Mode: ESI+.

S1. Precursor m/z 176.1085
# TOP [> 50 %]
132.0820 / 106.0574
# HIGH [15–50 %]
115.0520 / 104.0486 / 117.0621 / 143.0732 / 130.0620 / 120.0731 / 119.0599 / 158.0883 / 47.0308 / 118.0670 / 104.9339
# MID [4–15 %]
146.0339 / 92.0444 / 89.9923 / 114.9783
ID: Tentative composition C11H14NO+. Some main peaks are unassigned, so the spectrum may be mixed. RT 16.1 min.

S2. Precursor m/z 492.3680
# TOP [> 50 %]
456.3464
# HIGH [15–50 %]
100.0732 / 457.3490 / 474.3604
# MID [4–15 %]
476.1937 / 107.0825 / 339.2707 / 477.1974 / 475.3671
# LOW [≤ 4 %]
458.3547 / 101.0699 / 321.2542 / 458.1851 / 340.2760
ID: C29H50NO5+; most likely C29H49NO5 as [M+H]+. No structure assigned. Class: Steroids and steroid derivatives. (p = 0.86). RT 16.2 min.
Chance of each structure for C29H49NO5 [M+H]+: 6% CC(CCC(=O)NCCCCC(=O)O)C1CCC2C3CC(O)C4CC(O)CCC4(C)C3CCC12C (in silico); 4% Val-UDCA, CC(C)C(NC(=O)CCC(C)C1CCC2C3C(O)CC4CC(O)CCC4(C)C3CCC12C)C(=O)O; 90% other
Peak assignments: 474.3604 C29H48NO4+; 456.3464 C29H46NO3+

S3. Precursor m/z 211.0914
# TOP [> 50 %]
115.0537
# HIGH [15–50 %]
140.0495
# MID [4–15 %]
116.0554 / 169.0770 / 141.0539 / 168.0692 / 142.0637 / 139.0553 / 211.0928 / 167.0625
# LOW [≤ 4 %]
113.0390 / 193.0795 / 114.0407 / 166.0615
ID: Tentative formulas, best first: C10H15N2OS+, score 0.51. If right, neutral C10H14N2OS, [M+H]+. Under C10H15N2OS+: fragments: 169.0770 C8H13N2S+, 167.0625 C8H11N2S+, 142.0637 C10H8N+, 139.0553 C8H11S+, 115.0537 C9H7+. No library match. RT 16.3 min.

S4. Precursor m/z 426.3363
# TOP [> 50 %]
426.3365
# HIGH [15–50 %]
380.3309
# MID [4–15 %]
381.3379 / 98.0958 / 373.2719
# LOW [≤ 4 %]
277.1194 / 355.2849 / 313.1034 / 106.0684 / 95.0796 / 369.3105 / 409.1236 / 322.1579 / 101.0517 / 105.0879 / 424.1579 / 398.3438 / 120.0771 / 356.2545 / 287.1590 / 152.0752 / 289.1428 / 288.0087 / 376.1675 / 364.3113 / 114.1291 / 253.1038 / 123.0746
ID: Tentative composition C28H44NO2+. (p = 0.61). RT 16.3 min.
Peak assignments: 426.3365 C28H44NO2+ (precursor); 380.3309 C27H42N+; 369.3105 C26H41O+; 98.0958 C6H12N+

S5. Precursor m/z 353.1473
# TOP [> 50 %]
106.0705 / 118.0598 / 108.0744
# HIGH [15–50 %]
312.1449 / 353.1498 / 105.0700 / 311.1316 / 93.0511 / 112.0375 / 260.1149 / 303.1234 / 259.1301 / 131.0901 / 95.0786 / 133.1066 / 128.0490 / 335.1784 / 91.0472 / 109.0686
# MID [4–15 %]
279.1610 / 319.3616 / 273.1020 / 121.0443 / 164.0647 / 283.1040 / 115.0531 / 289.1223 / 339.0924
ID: By mass alone: 105.0700 C8H9+. Formula: undetermined. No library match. RT 16.3 min.

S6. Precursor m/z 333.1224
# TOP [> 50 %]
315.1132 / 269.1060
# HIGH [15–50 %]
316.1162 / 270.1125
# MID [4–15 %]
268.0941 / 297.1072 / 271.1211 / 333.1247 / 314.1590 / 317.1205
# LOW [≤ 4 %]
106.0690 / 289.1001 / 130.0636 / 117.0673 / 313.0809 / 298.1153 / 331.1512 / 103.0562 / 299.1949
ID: Tentative composition C20H17N2O3+. (p = 0.58). RT 16.3 min.
Peak assignments: 333.1247 C20H17N2O3+ (precursor); 315.1132 C20H15N2O2+; 271.1211 C19H15N2+; 269.1060 C19H13N2+; 268.0941 C16H14NO3+

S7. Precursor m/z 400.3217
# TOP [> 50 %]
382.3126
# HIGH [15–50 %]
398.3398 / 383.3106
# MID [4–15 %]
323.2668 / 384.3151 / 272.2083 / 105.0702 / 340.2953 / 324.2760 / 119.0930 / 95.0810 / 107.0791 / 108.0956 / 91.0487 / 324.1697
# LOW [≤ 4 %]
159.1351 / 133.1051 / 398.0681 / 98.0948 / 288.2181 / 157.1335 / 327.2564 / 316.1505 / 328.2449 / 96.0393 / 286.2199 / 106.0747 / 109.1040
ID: Tentative composition C26H42NO2+. Possibly formed in the source. (p = 0.62). RT 16.4 min.
Peak assignments: 382.3126 C26H40NO+; 340.2953 C24H38N+; 105.0702 C8H9+

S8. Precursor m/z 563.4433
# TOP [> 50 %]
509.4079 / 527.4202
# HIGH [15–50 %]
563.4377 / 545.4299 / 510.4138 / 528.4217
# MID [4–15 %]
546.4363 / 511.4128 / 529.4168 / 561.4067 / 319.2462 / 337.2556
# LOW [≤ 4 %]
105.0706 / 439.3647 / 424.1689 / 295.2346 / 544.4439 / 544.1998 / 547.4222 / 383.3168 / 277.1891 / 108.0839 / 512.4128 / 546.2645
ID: Tentative composition C33H59N2O5+. (p = 0.56). RT 16.4 min.
Peak assignments: 563.4377 C33H59N2O5+ (precursor); 545.4299 C33H57N2O4+; 527.4202 C33H55N2O3+; 509.4079 C33H53N2O2+; 319.2462 C17H35O5+

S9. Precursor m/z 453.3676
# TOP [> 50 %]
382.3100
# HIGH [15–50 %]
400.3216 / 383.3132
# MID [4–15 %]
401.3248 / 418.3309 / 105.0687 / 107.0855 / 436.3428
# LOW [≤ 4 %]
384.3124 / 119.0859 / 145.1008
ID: C26H49N2O4+; most likely C26H45NO4 as [M+NH4]+. No structure assigned. Class: Steroids and steroid derivatives. (p = 0.75). RT 16.4 min.
Chance of each structure for C26H45NO4 [M+NH4]+: 18% CCNC(=O)CCC(C)C1CCC2C3C(O)CC4CC(O)CCC4(C)C3CC(O)C12C; 5% CC(N)C(=O)CCC(C)C1CCC2C3C(O)CC4CC(O)CCC4(C)C3CC(O)C12C; 4% CNC(=O)CCCC(C)C1CCC2C3C(O)CC4CC(O)CCC4(C)C3CC(O)C12C; 3% CC(CCC(=O)N(C)C)C1CCC2C3C(O)CC4CC(O)CCC4(C)C3CC(O)C12C (in silico); 70% other
Peak assignments: 436.3428 C26H46NO4+; 418.3309 C26H44NO3+; 400.3216 C26H42NO2+; 382.3100 C26H40NO+; 107.0855 C8H11+; 105.0687 C8H9+

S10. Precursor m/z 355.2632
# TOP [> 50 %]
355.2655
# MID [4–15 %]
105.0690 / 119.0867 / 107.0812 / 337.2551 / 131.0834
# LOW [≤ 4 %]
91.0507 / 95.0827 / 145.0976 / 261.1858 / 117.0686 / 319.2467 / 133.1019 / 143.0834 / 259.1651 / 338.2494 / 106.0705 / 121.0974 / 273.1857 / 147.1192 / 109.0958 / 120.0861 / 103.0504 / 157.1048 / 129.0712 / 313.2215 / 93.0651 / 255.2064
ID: Tentative composition C24H35O2+. (p = 0.61). RT 16.5 min.
Peak assignments: 355.2655 C24H35O2+ (precursor); 273.1857 C18H25O2+; 261.1858 C17H25O2+; 259.1651 C17H23O2+; 143.0834 C11H11+; 133.1019 C10H13+; 131.0834 C10H11+; 119.0867 C9H11+; 117.0686 C9H9+; 105.0690 C8H9+

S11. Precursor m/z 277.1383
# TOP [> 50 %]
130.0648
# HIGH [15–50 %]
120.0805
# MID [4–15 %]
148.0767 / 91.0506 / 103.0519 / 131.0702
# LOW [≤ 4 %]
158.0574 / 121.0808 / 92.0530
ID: By mass alone: 130.0648 C9H8N+, 120.0805 C8H10N+. Tentative formulas, best first: C11H21N2O6+, score 0.30. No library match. RT 16.5 min.

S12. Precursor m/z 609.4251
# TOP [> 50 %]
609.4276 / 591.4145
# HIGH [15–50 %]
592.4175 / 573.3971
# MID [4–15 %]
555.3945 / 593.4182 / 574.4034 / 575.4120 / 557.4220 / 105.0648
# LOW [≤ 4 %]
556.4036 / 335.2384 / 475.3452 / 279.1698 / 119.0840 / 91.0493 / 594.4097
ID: Precursor loses H2O to 591.4145, 2 H2O to 573.3971, 3 H2O to 555.3945. Tentative formulas, best first: C37H57N2O5+, score 0.65; C32H57N4O7+, score 0.09. Under C37H57N2O5+: main product ions: 591.4145 C37H55N2O4+, 573.3971 C37H53N2O3+, 555.3945 C37H51N2O2+, 105.0648 C3H9N2O2+. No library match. RT 16.6 min.

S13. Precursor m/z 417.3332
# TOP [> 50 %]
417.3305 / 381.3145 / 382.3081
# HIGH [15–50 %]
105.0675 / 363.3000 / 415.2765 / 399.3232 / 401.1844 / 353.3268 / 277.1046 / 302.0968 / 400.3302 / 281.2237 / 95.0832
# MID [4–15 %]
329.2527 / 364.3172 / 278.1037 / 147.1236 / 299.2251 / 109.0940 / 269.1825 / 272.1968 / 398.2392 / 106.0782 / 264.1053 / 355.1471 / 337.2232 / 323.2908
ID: Precursor loses H2O to 399.3232, 3 H2O to 363.3000. By mass alone: 147.1236 C5H15N4O+. Formula: undetermined. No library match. RT 16.6 min.

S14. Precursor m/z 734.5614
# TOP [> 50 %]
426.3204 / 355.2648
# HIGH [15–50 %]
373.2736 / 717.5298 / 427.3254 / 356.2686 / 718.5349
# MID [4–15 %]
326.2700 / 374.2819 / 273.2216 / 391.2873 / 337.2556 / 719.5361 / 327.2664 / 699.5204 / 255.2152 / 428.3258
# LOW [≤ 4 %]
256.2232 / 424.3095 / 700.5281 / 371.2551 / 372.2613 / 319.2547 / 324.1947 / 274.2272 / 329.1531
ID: Precursor loses NH3 to 717.5298. Tentative formulas, best first: C43H76NO8+, score 0.09. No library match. RT 16.7 min.

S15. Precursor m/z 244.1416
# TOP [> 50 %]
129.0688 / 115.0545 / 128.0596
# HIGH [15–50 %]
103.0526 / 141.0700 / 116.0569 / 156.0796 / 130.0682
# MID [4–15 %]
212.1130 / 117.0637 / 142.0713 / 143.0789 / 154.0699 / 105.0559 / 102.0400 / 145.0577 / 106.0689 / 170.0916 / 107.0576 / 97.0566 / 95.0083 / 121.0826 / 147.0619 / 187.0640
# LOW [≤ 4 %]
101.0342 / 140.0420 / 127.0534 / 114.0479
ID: Precursor loses CH4O to 212.1130. Formula: undetermined. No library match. RT 16.7 min.

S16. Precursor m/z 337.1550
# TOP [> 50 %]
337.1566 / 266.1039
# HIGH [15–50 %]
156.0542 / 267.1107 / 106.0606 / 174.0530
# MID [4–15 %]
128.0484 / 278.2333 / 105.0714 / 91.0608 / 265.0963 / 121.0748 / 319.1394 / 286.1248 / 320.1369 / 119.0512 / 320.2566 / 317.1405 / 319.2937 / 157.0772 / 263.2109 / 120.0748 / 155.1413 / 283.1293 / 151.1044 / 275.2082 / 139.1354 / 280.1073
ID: Tentative composition C20H21N2O3+. (p = 0.58). RT 16.8 min.
Peak assignments: 337.1566 C20H21N2O3+ (precursor); 319.1394 C20H19N2O2+; 283.1293 C18H19O3+; 267.1107 C16H15N2O2+; 265.0963 C16H13N2O2+; 174.0530 C10H8NO2+; 128.0484 C9H6N+; 121.0748 C7H9N2+

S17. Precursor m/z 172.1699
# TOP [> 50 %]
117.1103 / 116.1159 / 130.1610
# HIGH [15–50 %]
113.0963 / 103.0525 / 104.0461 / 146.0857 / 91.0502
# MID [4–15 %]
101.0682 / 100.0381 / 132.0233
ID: Tentative composition C10H22NO+. Some main peaks are unassigned, so the spectrum may be mixed. RT 16.8 min.

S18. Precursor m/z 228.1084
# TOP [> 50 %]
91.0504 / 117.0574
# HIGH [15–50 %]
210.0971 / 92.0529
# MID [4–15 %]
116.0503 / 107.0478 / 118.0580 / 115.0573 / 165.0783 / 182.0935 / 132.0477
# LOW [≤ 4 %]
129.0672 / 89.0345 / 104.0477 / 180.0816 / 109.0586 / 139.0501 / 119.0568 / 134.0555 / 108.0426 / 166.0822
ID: Precursor loses H2O to 210.0971. Formula: undetermined. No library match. RT 16.8 min.

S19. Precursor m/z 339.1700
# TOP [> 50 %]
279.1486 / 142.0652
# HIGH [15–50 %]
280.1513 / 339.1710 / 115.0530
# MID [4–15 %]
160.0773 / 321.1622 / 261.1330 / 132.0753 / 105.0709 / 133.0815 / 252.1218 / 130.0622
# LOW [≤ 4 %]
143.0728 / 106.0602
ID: C20H23N2O3+; most likely C20H22N2O3 as [M+H]+. No structure assigned. (p = 0.84). RT 16.9 min.
Peak assignments: 339.1710 C20H23N2O3+ (precursor); 279.1486 C18H19N2O+; 142.0652 C10H8N+; 115.0530 C9H7+; 105.0709 C8H9+

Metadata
Sample origin: Bacillus tequilensis
Acquired on: micrOTOF-Q II
Preparation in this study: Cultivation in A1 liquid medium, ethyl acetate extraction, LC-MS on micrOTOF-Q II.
Extract: ethyl acetate
Material: bacterial culture extract
Method: micrOTOF-Q II
Medium: A1 liquid medium
Strain: BRB-191
Study: Marine Bacteria from Sao / Brazil
Keywords: Marine, Bacteria
